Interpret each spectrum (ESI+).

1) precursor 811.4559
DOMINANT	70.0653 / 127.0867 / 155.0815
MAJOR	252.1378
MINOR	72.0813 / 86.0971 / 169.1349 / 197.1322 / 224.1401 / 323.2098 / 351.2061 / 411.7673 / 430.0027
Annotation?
Tentative composition C37H63N8O12+. Eluted at 2.7 min.
Fragment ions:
- 351.2061 C22H27N2O2+
- 252.1378 C17H18NO+
- 224.1401 C11H18N3O2+
- 197.1322 C15H17+
- 155.0815 C7H11N2O2+
- 127.0867 C6H11N2O+
- 86.0971 C5H12N+
- 72.0813 C4H10N+
- 70.0653 C4H8N+

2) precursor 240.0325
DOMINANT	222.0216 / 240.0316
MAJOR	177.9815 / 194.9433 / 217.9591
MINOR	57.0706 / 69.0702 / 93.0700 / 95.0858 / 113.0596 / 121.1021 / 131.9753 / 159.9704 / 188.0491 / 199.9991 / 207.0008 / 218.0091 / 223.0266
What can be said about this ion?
Losses from the precursor: H2O to 222.0216. By mass alone: 93.0700 C7H9+. Eluted at 2.7 min.

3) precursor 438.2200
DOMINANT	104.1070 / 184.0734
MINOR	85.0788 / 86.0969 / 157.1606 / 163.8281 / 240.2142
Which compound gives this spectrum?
By mass alone: 104.1070 C5H14NO+, 86.0969 C5H12N+. Often a marker: 104.1070 (choline); isomers are possible. Eluted at 2.7 min.

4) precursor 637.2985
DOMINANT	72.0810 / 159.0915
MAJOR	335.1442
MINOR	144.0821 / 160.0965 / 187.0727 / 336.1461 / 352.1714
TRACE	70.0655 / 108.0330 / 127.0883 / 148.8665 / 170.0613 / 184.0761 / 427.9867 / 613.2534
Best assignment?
Tentative composition C32H41N6O8+. Eluted at 2.9 min.
Fragment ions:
- 187.0727 C8H7N6+
- 184.0761 C12H10NO+
- 159.0915 C10H11N2+
- 72.0810 C4H10N+
- 70.0655 C4H8N+

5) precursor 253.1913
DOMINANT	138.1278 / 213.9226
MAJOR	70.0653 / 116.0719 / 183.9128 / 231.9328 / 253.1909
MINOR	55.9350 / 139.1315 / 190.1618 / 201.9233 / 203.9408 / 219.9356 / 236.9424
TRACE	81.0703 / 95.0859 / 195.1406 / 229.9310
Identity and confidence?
By mass alone: 138.1278 C9H16N+, 70.0653 C4H8N+. Often a marker: 70.0653 (proline immonium); isomers are possible. Eluted at 3.2 min.

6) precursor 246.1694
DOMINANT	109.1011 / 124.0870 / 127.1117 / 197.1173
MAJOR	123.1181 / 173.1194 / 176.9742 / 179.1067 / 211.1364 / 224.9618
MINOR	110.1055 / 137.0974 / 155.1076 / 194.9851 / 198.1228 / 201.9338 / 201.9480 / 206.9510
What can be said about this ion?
Composition C12H24NO4+; not identified further. This scan alone may not settle the call. Eluted at 3.2 min.
Fragment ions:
- 197.1173 C11H17O3+ (loss of CH7NO)
- 179.1067 C11H15O2+ (loss of CH9NO2)
- 173.1194 C12H15N+•
- 155.1076 C9H15O2+ (loss of C3H9NO2)
- 127.1117 C8H15O+ (loss of C4H9NO3)
- 109.1011 C8H13+ (loss of C4H11NO4)

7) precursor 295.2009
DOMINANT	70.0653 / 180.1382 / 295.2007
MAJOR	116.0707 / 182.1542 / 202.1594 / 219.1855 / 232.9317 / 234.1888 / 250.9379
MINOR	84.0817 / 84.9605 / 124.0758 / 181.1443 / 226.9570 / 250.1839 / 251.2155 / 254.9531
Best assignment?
By mass alone: 116.0707 C5H10NO2+, 84.0817 C5H10N+, 70.0653 C4H8N+. Often a marker: 70.0653 (proline immonium); isomers are possible. Eluted at 3.2 min.

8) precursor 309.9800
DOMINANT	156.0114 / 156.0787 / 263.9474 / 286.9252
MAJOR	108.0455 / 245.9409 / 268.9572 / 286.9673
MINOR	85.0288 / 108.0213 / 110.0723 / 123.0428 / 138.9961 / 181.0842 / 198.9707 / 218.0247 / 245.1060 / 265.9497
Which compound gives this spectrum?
By mass alone: 85.0288 C4H5O2+. Eluted at 3.3 min.

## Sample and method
Source: Homo sapiens
MS platform: Q Exactive
Preparation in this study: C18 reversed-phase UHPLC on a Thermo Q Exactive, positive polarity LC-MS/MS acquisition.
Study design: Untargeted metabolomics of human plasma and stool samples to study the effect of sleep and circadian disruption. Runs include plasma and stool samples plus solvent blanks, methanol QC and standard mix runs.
Material: blood plasma
Method: C18 RP-UHPLC, positive mode, Q Exactive
Data set: ONR HumanStudy
